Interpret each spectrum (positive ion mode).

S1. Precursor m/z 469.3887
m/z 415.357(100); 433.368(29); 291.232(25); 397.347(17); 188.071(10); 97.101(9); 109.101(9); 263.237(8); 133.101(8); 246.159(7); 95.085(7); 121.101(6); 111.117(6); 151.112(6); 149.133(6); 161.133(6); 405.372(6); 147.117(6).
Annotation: Ion C28H53O5+, likely [M+H]+ of C28H52O5; structure open. RT 424 s.
Annotated peaks: 433.368 = C28H49O3+; 415.357 = C28H47O2+; 405.372 = C27H49O2+; 397.347 = C28H45O+; 263.237 = C18H31O+; 161.133 = C12H17+; 151.112 = C10H15O+; 149.133 = C11H17+; 147.117 = C11H15+; 133.101 = C10H13+; 121.101 = C9H13+; 111.117 = C8H15+; 109.101 = C8H13+; 97.101 = C7H13+; 95.085 = C7H11+

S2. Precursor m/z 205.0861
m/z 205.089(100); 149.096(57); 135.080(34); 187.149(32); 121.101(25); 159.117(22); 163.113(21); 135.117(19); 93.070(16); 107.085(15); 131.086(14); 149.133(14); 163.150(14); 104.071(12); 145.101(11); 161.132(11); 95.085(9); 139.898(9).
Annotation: Best ion formula, uncertain: C12H13O3+. RT 435 s.

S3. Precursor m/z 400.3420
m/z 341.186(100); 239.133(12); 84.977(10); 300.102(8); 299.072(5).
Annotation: The ion is C23H46NO4+. Some main peaks are unassigned, so the spectrum may be mixed. RT 439 s.

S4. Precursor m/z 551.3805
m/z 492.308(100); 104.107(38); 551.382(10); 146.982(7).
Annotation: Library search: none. No confident formula. Neutral losses: C3H9N to 492.308. By mass alone: 104.107 C5H14NO+. Possible markers: 104.107 (choline). RT 462 s.

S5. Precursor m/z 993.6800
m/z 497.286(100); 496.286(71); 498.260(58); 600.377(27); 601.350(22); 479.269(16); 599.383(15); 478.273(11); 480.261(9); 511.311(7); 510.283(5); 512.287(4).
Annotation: Best ion formula, uncertain: C48H101N2O14P2+. What was isolated is the M+2 isotope of that ion. RT 454 s.

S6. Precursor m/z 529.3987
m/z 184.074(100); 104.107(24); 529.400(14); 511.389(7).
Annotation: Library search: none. Ranked ion formulas (unconfirmed): C32H53N2O4+ (score 0.64, explains 88%); C25H58N2O7P+ (score 0.33, explains 100%). Under C32H53N2O4+: assigned ions: 511.389 C32H51N2O3+, 104.107 C5H14NO+. RT 456 s.

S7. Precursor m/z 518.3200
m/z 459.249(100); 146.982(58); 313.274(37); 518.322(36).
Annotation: Tentatively the lipid LPC 16:0 (C24H50NO7P, [M+Na]+). RT 433 s.
Annotated peaks: 518.322 = C24H50NNaO7P+ precursor; 459.249 = C21H41NaO7P+; 313.274 = C19H37O3+; 146.982 = C2H5NaO4P+

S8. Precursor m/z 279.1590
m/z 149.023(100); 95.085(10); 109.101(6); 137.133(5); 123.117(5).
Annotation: [M+H]+ of C16H22O4; a weak lead is Dibutyl phthalate, CCCCOC(=O)c1ccccc1C(=O)OCCCC or something close to it. RT 447 s.
Annotated peaks: 149.023 = C8H5O3+; 137.133 = C10H17+; 123.117 = C9H15+; 109.101 = C8H13+; 95.085 = C7H11+
Possible structures for C16H22O4 [M+H]+ (probability): Dibutyl phthalate, CCCCOC(=O)c1ccccc1C(=O)OCCCC 51%; Diisobutyl phthalate, CC(C)COC(=O)c1ccccc1C(=O)OCC(C)C 7%; MEHP, CCCCC(CC)COC(=O)c1ccccc1C(=O)O 5%; something else 37%

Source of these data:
Organism or sample type: Homo sapiens
Acquired on: LTQ Velos ETD
Run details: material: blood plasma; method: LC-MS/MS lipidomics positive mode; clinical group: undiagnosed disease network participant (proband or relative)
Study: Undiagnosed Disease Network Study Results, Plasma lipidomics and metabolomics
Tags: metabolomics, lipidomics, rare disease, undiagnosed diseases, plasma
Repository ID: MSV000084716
